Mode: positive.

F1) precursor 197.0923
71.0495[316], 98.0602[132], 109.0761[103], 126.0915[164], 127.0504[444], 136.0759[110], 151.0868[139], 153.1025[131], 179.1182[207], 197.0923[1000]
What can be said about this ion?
Assigned ions: 127.0504 C5H7N2O2+, 126.0915 C7H12NO+, 71.0495 C4H7O+. Ion C9H13N2O3+, likely [M+H]+ of C9H12N2O3; structure open. Estimated probability 0.82. It comes off at 27 s.
Chance of each structure for C9H12N2O3 [M+H]+: 5-methyl-1-(3-oxobutyl)pyrimidine-2,4-dione, CC(=O)CCn1cc(C)c(=O)[nH]c1=O (8%); 1-[(Z)-4-hydroxybut-2-enyl]-5-methylpyrimidine-2,4-dione, Cc1cn(CC=CCO)c(=O)[nH]c1=O (3%); not listed (89%)

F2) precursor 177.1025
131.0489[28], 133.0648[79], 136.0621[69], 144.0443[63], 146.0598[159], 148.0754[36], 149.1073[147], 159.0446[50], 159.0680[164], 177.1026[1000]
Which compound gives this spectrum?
Ion C10H13N2O+, likely [M+H]+ of C10H12N2O; structure open. Estimated probability 0.89. It comes off at 150 s.

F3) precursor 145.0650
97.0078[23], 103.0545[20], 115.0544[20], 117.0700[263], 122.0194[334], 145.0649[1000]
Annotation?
Main product ions: 117.0700 C9H9+, 115.0544 C9H7+, 103.0545 C8H7+. Ion formula C10H9O+; adduct and structure open. It comes off at 145 s.

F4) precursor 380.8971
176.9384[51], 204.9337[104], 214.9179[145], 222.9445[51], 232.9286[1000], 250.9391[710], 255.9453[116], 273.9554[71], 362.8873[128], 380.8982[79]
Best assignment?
Likely inorganic or metal-containing ion. Estimated probability 0.80. It comes off at 15 s.

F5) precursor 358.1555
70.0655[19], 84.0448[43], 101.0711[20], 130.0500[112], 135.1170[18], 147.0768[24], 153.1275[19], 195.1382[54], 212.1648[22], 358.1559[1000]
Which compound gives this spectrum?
By mass alone: 153.1275 C10H17O+, 147.0768 C5H11N2O3+, 135.1170 C10H15+, 130.0500 C5H8NO3+, 101.0711 C4H9N2O+, 84.0448 C4H6NO+, 70.0655 C4H8N+. It comes off at 211 s.

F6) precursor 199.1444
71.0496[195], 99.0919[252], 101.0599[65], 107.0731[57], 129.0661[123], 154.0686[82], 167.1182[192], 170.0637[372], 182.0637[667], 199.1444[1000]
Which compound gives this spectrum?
Ion formula C10H19N2O2+; adduct and structure open. It comes off at 43 s.

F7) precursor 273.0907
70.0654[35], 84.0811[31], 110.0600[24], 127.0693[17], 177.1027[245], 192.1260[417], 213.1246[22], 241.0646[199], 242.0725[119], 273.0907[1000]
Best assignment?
Formula candidates: C11H17N2O4S+ 0.73. Top candidate: [M+H]+ of C11H16N2O4S. If C11H17N2O4S+: fragments: 241.0646 C10H13N2O3S+, 177.1027 C10H13N2O+, 70.0654 C4H8N+. Mass differences fit CH4O to 241.0646. It comes off at 23 s.

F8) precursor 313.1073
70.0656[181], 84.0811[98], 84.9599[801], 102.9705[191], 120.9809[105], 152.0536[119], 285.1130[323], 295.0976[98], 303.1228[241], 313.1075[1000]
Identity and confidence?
Mass differences fit H2O to 295.0976, CO to 285.1130. By mass alone: 84.0811 C5H10N+, 70.0656 C4H8N+. It comes off at 157 s.

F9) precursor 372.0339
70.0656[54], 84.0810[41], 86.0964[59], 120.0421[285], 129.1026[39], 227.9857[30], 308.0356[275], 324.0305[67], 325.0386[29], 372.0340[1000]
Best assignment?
Formula candidates: C16H15NNaO4S2+ 0.08. Mass differences fit CH4S to 324.0305. By mass alone: 129.1026 C6H13N2O+, 86.0964 C5H12N+, 84.0810 C5H10N+, 70.0656 C4H8N+. It comes off at 215 s.

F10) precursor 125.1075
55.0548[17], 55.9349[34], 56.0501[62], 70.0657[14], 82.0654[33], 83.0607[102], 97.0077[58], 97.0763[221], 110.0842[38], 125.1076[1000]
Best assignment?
Best ion formula, uncertain: C7H13N2+. May be an in-source fragment. Estimated probability 0.70. It comes off at 32 s.

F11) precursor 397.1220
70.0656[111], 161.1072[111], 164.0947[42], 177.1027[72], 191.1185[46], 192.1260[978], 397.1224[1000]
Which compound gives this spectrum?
Formula candidates: C21H21N2O4S+ 0.80. Top candidate: [M+H]+ of C21H20N2O4S. If C21H21N2O4S+: fragments: 191.1185 C11H15N2O+, 177.1027 C10H13N2O+, 161.1072 C10H13N2+, 70.0656 C4H8N+. It comes off at 191 s.

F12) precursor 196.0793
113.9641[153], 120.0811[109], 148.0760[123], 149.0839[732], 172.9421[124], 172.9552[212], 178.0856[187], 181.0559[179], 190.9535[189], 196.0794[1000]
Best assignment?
Formula candidates: C10H14NOS+ 0.20. Mass differences fit CH4S to 148.0760. By mass alone: 120.0811 C8H10N+. It comes off at 59 s.

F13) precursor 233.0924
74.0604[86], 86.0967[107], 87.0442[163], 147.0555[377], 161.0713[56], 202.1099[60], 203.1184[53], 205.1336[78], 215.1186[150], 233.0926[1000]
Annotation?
Best ion formula, uncertain: C12H13N2O3+. Estimated probability 0.83. It comes off at 195 s.
Chance of each structure for C12H12N2O3 [M+H]+: 4-(4-oxoquinazolin-3-yl)butanoic acid, O=C(O)CCCn1cnc2ccccc2c1=O (22%); methyl 3-(4-oxoquinazolin-3-yl)propanoate, COC(=O)CCn1cnc2ccccc2c1=O (19%); Oxabetrinil, N#CC(=NOCC1OCCO1)c1ccccc1 (4%); not listed (55%)

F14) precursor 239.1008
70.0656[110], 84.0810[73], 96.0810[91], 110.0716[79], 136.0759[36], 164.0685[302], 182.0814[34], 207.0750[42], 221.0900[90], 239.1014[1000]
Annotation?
Best ion formula, uncertain: C9H16N2NaO4+. This ion alone may not settle the call. Estimated probability 0.80. It comes off at 34 s.

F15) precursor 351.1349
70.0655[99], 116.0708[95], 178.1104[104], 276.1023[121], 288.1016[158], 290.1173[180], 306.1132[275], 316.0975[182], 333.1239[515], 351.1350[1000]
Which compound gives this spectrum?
Best ion formula, uncertain: C20H19N2O4+. Estimated probability 0.80. It comes off at 203 s.

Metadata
Source given for the study: Bacteria
Instrument: Q Exactive
Study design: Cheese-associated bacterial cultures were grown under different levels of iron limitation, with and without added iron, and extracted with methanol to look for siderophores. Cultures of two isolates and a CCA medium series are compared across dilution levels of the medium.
This injection: treatment: iron added; strain: JB182
Data set: Cheese culture extracts 20190516
Keywords: cheese, bacteria, siderophore
